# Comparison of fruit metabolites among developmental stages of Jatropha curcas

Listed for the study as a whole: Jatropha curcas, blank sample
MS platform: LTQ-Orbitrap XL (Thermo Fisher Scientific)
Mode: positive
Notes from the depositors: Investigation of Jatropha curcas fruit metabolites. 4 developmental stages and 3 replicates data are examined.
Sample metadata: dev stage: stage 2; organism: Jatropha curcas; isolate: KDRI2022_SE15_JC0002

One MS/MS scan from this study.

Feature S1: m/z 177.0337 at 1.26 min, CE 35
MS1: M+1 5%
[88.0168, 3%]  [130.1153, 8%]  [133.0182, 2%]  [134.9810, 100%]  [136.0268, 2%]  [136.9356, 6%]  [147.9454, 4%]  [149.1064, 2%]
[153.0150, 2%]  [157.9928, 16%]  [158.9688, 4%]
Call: Likely inorganic or metal-containing ion. A better scan would help confirm this.
